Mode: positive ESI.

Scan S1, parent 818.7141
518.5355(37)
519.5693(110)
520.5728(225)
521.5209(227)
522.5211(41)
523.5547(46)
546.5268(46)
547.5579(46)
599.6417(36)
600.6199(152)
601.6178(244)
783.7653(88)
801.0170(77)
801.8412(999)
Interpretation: Best ion formula, uncertain: C51H94NO6+. The selected precursor is its M+2 isotope peak. It comes off at 1575 s.

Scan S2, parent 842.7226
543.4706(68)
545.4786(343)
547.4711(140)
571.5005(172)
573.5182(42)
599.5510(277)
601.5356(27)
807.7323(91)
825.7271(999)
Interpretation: Composition C53H96NO6+; not identified further. This scan alone may not settle the call. It comes off at 1578 s.

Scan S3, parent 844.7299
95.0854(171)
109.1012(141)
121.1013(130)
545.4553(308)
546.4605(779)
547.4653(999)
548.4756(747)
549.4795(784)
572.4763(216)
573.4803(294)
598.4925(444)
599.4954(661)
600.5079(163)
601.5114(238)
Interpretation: Composition C53H96NO6+; not identified further. The selected precursor is its M+2 isotope peak. It comes off at 1582 s.

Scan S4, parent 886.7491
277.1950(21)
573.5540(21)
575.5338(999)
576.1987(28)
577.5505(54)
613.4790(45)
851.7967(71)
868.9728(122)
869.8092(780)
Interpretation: Best ion formula, uncertain: C55H100NO7+. Another ion of the same compound would help confirm this. Much of the strong signal is not assigned to this ion. It comes off at 1585 s.

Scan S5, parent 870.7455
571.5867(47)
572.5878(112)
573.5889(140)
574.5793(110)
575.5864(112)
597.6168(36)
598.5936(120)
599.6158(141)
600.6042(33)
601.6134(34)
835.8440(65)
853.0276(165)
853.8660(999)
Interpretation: Composition C55H98NO6+; not identified further. The selected precursor is its M+2 isotope peak. It comes off at 1587 s.

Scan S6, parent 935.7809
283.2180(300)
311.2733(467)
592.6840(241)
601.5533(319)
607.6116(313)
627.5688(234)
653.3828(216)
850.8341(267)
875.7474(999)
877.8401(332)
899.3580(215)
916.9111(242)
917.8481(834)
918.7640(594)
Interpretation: Best ion formula, uncertain: C59H103N2O6+. Another ion of the same compound would help confirm this. It comes off at 1592 s.

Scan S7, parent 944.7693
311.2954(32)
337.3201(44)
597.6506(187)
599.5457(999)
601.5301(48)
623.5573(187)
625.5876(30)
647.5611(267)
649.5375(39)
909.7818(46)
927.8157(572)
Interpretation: Best ion formula, uncertain: C61H102NO6+. It comes off at 1593 s.

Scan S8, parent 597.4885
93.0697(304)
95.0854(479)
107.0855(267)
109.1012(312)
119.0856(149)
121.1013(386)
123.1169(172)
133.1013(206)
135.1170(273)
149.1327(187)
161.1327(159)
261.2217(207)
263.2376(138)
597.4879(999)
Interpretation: Best ion formula, uncertain: C39H65O4+. It comes off at 1593 s.
Assigned peaks: 93.0697 C7H9+ | 95.0854 C7H11+ | 107.0855 C8H11+ | 109.1012 C8H13+ | 119.0856 C9H11+ | 121.1013 C9H13+ | 123.1169 C9H15+ | 133.1013 C10H13+ | 135.1170 C10H15+ | 149.1327 C11H17+ | 161.1327 C12H17+ | 261.2217 C18H29O+ | 263.2376 C18H31O+ | 597.4879 C39H65O4+ precursor

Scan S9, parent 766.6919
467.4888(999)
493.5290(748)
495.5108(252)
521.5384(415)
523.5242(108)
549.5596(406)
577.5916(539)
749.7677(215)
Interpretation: Composition C47H92NO6+; not identified further. This scan alone may not settle the call. It comes off at 1600 s.

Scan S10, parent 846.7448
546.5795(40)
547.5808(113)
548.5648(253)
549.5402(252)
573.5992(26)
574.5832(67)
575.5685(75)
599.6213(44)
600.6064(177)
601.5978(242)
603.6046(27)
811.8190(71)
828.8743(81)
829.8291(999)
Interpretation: Composition C53H98NO6+; not identified further. The selected precursor is its M+2 isotope peak. It comes off at 1609 s.

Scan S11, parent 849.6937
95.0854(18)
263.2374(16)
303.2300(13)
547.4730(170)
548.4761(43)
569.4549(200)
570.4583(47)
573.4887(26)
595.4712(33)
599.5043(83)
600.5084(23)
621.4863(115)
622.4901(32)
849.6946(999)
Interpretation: Best ion formula, uncertain: C53H94NaO6+. It comes off at 1609 s.
Assigned peaks: 95.0854 C7H11+ | 263.2374 C18H31O+ | 303.2300 C18H32NaO2+ | 547.4730 C35H63O4+ | 573.4887 C37H65O4+ | 599.5043 C39H67O4+ | 621.4863 C39H66NaO4+ | 849.6946 C53H94NaO6+ precursor

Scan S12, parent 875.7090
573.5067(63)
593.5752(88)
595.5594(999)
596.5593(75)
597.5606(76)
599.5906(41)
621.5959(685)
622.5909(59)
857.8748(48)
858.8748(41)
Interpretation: Composition C55H96NaO6+; not identified further. This scan alone may not settle the call. It comes off at 1612 s.

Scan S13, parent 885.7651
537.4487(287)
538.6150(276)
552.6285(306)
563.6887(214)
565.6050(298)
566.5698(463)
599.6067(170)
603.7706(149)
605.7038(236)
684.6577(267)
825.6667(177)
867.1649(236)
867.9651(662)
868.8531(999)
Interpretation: Best ion formula, uncertain: C55H101N2O6+. Another ion of the same compound would help confirm this. It comes off at 1614 s.

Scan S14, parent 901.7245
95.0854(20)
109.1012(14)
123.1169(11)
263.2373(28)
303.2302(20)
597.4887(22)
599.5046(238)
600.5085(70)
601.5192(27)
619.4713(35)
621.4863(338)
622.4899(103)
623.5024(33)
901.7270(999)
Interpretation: Best ion formula, uncertain: C57H98NaO6+. It comes off at 1615 s.
Assigned peaks: 95.0854 C7H11+ | 109.1012 C8H13+ | 263.2373 C18H31O+ | 303.2302 C18H32NaO2+ | 597.4887 C39H65O4+ | 599.5046 C39H67O4+ | 601.5192 C39H69O4+ | 901.7270 C57H98NaO6+ precursor

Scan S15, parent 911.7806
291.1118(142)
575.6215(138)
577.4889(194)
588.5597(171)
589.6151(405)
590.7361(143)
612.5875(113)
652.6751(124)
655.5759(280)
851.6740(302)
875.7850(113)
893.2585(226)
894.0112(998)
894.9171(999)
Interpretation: Best ion formula, uncertain: C57H103N2O6+. Another ion of the same compound would help confirm this. It comes off at 1616 s.

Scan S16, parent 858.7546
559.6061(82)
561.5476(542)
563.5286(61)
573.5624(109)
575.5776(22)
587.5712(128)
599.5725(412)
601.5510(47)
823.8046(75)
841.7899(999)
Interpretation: Best ion formula, uncertain: C54H100NO6+. This scan alone may not settle the call. It comes off at 1624 s.

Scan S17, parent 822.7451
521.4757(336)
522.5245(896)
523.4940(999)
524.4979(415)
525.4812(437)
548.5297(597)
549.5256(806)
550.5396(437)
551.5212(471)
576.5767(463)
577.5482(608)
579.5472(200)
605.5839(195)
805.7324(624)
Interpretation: Best ion formula, uncertain: C51H98NO6+. The selected precursor is its M+2 isotope peak. It comes off at 1635 s.

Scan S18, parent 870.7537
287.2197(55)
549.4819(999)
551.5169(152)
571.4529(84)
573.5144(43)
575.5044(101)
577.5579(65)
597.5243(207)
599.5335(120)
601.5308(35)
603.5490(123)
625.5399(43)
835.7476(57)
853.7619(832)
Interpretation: Best ion formula, uncertain: C55H100NO6+. Much of the strong signal is not assigned to this ion. It comes off at 1635 s.

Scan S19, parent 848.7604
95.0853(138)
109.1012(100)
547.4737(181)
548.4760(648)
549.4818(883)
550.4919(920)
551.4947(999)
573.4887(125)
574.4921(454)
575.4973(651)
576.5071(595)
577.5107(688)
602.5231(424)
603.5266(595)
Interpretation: Composition C53H100NO6+; not identified further. The selected precursor is its M+2 isotope peak. It comes off at 1635 s.

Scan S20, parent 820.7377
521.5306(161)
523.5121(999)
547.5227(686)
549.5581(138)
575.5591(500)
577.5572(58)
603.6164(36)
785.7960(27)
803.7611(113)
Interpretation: Composition C51H98NO6+; not identified further. This scan alone may not settle the call. It comes off at 1641 s.

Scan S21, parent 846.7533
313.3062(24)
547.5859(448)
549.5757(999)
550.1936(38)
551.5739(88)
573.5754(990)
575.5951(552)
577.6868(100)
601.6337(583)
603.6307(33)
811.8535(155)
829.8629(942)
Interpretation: Composition C53H100NO6+; not identified further. This scan alone may not settle the call. Much of the strong signal is not assigned to this ion. It comes off at 1643 s.

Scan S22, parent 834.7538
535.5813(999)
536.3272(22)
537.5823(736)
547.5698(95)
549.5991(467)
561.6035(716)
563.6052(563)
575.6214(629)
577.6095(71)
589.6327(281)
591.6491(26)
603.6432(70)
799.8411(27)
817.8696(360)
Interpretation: Best ion formula, uncertain: C52H100NO6+. It comes off at 1649 s.

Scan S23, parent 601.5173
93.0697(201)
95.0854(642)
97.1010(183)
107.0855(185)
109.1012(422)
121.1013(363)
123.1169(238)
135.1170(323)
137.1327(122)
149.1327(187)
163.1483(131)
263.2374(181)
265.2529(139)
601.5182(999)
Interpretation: C39H69O4+; most likely C39H70O5 as [M+H-H2O]+. No structure assigned. (p = 0.84). It comes off at 1649 s.
Assigned peaks: 93.0697 C7H9+ | 95.0854 C7H11+ | 97.1010 C7H13+ | 107.0855 C8H11+ | 109.1012 C8H13+ | 121.1013 C9H13+ | 123.1169 C9H15+ | 135.1170 C10H15+ | 137.1327 C10H17+ | 149.1327 C11H17+ | 163.1483 C12H19+ | 263.2374 C18H31O+ | 265.2529 C18H33O+ | 601.5182 C39H69O4+ precursor

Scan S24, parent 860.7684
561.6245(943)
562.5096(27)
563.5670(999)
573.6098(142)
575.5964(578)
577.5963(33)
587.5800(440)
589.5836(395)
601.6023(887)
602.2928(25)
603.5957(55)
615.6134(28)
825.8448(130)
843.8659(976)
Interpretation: Composition C54H102NO6+; not identified further. This scan alone may not settle the call. It comes off at 1650 s.

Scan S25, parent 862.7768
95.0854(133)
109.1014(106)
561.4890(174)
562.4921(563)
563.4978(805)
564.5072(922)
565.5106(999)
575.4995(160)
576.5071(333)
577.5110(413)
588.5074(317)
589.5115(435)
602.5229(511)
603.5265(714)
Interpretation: Best ion formula, uncertain: C54H102NO6+. The selected precursor is its M+2 isotope peak. It comes off at 1653 s.

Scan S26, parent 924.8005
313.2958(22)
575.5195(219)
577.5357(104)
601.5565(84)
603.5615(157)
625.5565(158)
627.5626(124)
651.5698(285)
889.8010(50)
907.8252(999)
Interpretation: Best ion formula, uncertain: C59H106NO6+. It comes off at 1655 s.

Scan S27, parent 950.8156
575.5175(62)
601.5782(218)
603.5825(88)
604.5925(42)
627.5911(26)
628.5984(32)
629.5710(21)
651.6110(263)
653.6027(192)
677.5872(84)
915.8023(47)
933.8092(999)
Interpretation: Best ion formula, uncertain: C61H108NO6+. It comes off at 1656 s.

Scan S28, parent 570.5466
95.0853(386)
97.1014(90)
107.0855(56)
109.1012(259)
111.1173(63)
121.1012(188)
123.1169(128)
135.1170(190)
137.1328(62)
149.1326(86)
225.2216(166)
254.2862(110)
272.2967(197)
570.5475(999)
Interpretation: Fragments with one fitting formula: 149.1326 C11H17+, 137.1328 C10H17+, 135.1170 C10H15+, 123.1169 C9H15+, 121.1012 C9H13+, 111.1173 C8H15+, 109.1012 C8H13+, 107.0855 C8H11+, 97.1014 C7H13+, 95.0853 C7H11+. No formula scored well. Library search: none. It comes off at 1662 s.

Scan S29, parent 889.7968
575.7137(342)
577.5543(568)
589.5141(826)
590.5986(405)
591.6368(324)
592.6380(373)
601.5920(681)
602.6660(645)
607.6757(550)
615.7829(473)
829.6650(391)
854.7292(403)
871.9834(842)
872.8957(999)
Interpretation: Composition C55H105N2O6+; not identified further. Another ion of the same compound would help confirm this. It comes off at 1670 s.

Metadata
Organism: Homo sapiens
Acquired on: LTQ Velos ETD
This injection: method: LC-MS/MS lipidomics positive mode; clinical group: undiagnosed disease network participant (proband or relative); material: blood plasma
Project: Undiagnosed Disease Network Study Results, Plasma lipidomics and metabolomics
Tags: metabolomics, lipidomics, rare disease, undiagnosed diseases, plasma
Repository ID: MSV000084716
